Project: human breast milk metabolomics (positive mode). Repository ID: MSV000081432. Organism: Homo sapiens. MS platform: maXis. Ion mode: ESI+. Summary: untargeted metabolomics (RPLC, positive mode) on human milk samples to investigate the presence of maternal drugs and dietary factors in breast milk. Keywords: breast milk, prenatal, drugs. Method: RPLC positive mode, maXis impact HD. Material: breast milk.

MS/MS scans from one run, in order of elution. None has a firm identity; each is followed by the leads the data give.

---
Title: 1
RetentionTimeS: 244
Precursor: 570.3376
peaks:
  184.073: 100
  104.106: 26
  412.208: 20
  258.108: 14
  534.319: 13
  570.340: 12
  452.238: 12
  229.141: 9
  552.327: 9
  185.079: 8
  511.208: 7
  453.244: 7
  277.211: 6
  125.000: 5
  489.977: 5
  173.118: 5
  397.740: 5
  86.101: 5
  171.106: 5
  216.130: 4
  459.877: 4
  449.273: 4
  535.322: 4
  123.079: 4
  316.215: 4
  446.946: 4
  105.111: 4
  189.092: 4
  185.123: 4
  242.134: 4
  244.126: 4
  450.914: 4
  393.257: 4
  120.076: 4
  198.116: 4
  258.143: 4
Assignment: Losses from the precursor: 2 H2O to 534.319. Low-mass fragments fit 104.106 C5H14NO+. Commonly read as 104.106 (choline), though other structures fit.

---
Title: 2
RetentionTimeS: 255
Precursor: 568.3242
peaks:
  184.074: 100  # C5H15NO4P+
  104.106: 63  # C5H14NO+
  568.326: 26  # C26H51NO10P+ (precursor)
  125.000: 21  # C2H6O4P+
  312.180: 14  # C16H26NO5+
  86.096: 13  # C5H12N+
  107.084: 13
  258.109: 12  # C8H21NO6P+
  412.225: 12
  352.316: 12
  229.137: 11
  365.227: 11
  233.163: 10
  367.026: 10
  383.075: 10
  552.332: 10
  365.258: 10
  472.859: 10
  215.129: 10  # C11H19O4+
  374.713: 10
  469.157: 9
  109.101: 9  # C8H13+
  309.104: 9
  352.966: 9
  472.314: 9
  184.136: 9
  186.078: 9
  281.097: 9
  294.211: 9
  458.297: 9
  139.108: 9
  227.165: 9  # C13H23O3+
  98.998: 9
  512.882: 9
  233.121: 9
  269.168: 9
Assignment: A weak lead: PC 18:1;O2, C26H50NO10P, [M+H]+.

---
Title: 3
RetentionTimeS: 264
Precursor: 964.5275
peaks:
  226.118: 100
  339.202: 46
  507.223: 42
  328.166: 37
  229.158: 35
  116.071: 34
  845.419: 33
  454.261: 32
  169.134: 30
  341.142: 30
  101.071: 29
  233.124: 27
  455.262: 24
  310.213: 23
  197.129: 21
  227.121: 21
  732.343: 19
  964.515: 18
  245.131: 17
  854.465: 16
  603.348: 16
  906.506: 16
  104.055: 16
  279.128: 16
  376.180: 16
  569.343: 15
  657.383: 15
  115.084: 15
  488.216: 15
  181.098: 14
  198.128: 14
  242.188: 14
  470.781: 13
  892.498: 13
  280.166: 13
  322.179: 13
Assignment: Low-mass fragments fit 116.071 C5H10NO2+, 101.071 C4H9N2O+.
